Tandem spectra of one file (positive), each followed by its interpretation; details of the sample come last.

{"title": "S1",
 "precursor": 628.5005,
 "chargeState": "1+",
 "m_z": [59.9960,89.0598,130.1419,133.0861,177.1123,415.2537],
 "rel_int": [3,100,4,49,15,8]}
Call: Tentatively CCCCCCCCCCCCCCOCCOCCOCCOCCOCCOCCOCCOCCOCCO or a related isomer (C32H66O10, [M+NH4]+). Likely class: Organooxygen compounds. tR 7.5 min.
Ranked candidates for C32H66O10 [M+NH4]+: CCCCCCCCCCCCCCOCCOCCOCCOCCOCCOCCOCCOCCOCCO 0.66; not listed 0.34
Peak formulas, by exact mass: 415.2537 = C18H39O10+; 177.1123 = C8H17O4+; 133.0861 = C6H13O3+; 89.0598 = C4H9O2+

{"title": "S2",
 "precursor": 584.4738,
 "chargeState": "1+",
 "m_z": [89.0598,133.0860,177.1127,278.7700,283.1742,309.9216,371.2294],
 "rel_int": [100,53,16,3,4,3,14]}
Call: Tentatively CCCCCCCCCCCCCCOCCOCCOCCOCCOCCOCCOCCOCCO or a related isomer (C30H62O9, [M+NH4]+). Likely class: Organooxygen compounds. tR 7.5 min.
Ranked candidates for C30H62O9 [M+NH4]+: CCCCCCCCCCCCCCOCCOCCOCCOCCOCCOCCOCCOCCO 0.60; not listed 0.40
Peak formulas, by exact mass: 371.2294 = C16H35O9+; 177.1127 = C8H17O4+; 133.0860 = C6H13O3+; 89.0598 = C4H9O2+

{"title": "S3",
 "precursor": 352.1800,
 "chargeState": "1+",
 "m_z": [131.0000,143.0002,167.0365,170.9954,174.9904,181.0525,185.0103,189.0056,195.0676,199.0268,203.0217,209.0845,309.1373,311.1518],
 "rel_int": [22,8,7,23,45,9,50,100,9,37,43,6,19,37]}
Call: Reads as metal adduct ion. tR 7.5 min.

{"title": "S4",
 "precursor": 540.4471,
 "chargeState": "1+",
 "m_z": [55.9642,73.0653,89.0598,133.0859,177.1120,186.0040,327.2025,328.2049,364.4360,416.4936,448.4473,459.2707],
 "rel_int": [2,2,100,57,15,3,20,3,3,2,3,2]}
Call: Tentatively CCCCCCCCCCCCCCOCCOCCOCCOCCOCCOCCOCCO or a related isomer (C28H58O8, [M+NH4]+). Likely class: Organooxygen compounds. tR 7.5 min.
Ranked candidates for C28H58O8 [M+NH4]+: CCCCCCCCCCCCCCOCCOCCOCCOCCOCCOCCOCCO 0.60; not listed 0.40
Peak formulas, by exact mass: 327.2025 = C14H31O8+

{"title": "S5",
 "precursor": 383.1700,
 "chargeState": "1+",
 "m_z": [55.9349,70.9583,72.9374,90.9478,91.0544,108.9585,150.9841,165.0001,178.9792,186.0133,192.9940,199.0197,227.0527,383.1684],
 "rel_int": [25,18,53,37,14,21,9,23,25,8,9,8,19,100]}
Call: Reads as iron adduct ion (FeC13H33N3O6+). tR 7.6 min.

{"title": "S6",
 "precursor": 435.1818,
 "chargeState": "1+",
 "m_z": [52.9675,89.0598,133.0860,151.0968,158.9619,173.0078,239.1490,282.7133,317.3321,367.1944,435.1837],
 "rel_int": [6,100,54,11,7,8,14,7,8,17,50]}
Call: Fragments with one fitting formula: 151.0968 C6H15O4+, 133.0860 C6H13O3+, 89.0598 C4H9O2+. tR 7.6 min.

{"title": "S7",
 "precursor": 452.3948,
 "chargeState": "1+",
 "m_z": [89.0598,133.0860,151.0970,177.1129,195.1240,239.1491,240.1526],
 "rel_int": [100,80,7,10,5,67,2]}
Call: [M+NH4]+ of C24H50O6; probably CCCCCCCCCCCCCCOCCOCCOCCOCCOCCO or a near isomer. Likely class: Organooxygen compounds. tR 7.6 min.
Ranked candidates for C24H50O6 [M+NH4]+: CCCCCCCCCCCCCCOCCOCCOCCOCCOCCO 0.75; not listed 0.25
Peak formulas, by exact mass: 239.1491 = C10H23O6+; 151.0970 = C6H15O4+

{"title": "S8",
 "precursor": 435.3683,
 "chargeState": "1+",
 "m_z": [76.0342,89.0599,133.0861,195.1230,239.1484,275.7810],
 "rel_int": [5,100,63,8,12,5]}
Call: Tentatively CCCCCCCCCCCCCCOCCOCCOCCOCCOCCO or a related isomer (C24H50O6, [M+H]+). tR 7.6 min.
Ranked candidates for C24H50O6 [M+H]+: CCCCCCCCCCCCCCOCCOCCOCCOCCOCCO 0.52; CCCCCCCCCCCCC(C)OCCOCCOCCOCCOCCO (in silico) 0.03; not listed 0.45
Peak formulas, by exact mass: 239.1484 = C10H23O6+; 195.1230 = C8H19O5+

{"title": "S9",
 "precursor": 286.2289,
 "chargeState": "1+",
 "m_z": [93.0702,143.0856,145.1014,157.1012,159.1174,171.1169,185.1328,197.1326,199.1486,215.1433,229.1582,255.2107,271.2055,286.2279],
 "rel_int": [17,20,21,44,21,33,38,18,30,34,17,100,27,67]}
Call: Fragments with one fitting formula: 171.1169 C13H15+, 159.1174 C12H15+, 157.1012 C12H13+, 145.1014 C11H13+, 143.0856 C11H11+, 93.0702 C7H9+. tR 7.6 min.

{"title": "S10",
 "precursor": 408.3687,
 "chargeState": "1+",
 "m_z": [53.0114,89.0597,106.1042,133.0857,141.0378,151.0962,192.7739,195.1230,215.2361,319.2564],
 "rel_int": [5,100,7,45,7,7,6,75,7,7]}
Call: Tentatively 2-[2-[2-(2-tetradecoxyethoxy)ethoxy]ethoxy]ethanol, CCCCCCCCCCCCCCOCCOCCOCCOCCO or a related isomer (C22H46O5, [M+NH4]+). tR 7.6 min.
Ranked candidates for C22H46O5 [M+NH4]+: 2-[2-[2-(2-tetradecoxyethoxy)ethoxy]ethoxy]ethanol, CCCCCCCCCCCCCCOCCOCCOCCOCCO 0.63; not listed 0.37
Peak formulas, by exact mass: 195.1230 = C8H19O5+; 151.0962 = C6H15O4+

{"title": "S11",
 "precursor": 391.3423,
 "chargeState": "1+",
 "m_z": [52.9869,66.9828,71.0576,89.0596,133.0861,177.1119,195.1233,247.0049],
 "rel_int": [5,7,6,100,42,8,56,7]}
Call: [M+H]+ of C22H46O5; probably 2-[2-[2-(2-tetradecoxyethoxy)ethoxy]ethoxy]ethanol, CCCCCCCCCCCCCCOCCOCCOCCOCCO or a near isomer. Likely class: Organooxygen compounds. tR 7.6 min.
Ranked candidates for C22H46O5 [M+H]+: 2-[2-[2-(2-tetradecoxyethoxy)ethoxy]ethoxy]ethanol, CCCCCCCCCCCCCCOCCOCCOCCOCCO 0.72; not listed 0.28
Peak formulas, by exact mass: 195.1233 = C8H19O5+

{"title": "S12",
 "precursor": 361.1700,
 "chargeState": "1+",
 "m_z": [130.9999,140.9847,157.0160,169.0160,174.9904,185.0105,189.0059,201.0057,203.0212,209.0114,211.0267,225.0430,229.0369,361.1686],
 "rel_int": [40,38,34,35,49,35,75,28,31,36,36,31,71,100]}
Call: Reads as nickel adduct ion (NiC17H35O2S+). tR 7.6 min.

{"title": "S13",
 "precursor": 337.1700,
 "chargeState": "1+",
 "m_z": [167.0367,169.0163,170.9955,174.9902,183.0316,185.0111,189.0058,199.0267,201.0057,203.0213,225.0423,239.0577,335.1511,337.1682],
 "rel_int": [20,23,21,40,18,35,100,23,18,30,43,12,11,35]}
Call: Reads as nickel adduct ion (NiC15H35O2S+). tR 7.7 min.

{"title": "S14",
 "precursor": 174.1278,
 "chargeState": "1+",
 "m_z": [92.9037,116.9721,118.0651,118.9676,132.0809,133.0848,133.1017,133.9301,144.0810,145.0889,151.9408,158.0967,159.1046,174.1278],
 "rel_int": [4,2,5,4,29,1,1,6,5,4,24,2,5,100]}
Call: [M+H]+ of C12H15N, probably 2,2,4-Trimethyl-1,2-dihydroquinoline, CC1=CC(C)(C)Nc2ccccc21. tR 7.7 min.
Ranked candidates for C12H15N [M+H]+: 2,2,4-Trimethyl-1,2-dihydroquinoline, CC1=CC(C)(C)Nc2ccccc21 0.80; not listed 0.20
Peak formulas, by exact mass: 174.1278 = C12H16N+ (precursor); 159.1046 = C11H13N+•; 158.0967 = C11H12N+ loss of CH4; 145.0889 = C10H11N+•; 144.0810 = C10H10N+ loss of C2H6; 133.1017 = C10H13+ loss of C2H3N; 132.0809 = C9H10N+ loss of C3H6; 118.0651 = C8H8N+ loss of C4H8

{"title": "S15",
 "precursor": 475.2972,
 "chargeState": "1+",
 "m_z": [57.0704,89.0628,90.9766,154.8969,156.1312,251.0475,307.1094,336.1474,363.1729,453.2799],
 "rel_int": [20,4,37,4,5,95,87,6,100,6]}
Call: Tentatively bis(2,4-ditert-butylphenyl) hydrogen phosphate, CC(C)(C)c1ccc(OP(=O)(O)Oc2ccc(C(C)(C)C)cc2C(C)(C)C)c(C(C)(C)C)c1 (C28H43O4P, [M+H]+). Likely class: Organic phosphoric acids and derivatives. tR 7.7 min.
Ranked candidates for C28H43O4P [M+H]+: bis(2,4-ditert-butylphenyl) hydrogen phosphate, CC(C)(C)c1ccc(OP(=O)(O)Oc2ccc(C(C)(C)C)cc2C(C)(C)C)c(C(C)(C)C)c1 0.56; not listed 0.44
Peak formulas, by exact mass: 363.1729 = C20H28O4P+; 307.1094 = C16H20O4P+; 251.0475 = C12H12O4P+; 57.0704 = C4H9+

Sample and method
Source: Mus musculus
MS platform: Q Exactive
Preparation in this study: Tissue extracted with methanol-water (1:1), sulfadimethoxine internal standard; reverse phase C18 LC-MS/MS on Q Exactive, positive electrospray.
Extract: methanol-water (1:1)
Method: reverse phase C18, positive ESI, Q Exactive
Material: liver
Data set: ABX 3D Mouse Plates 1-16
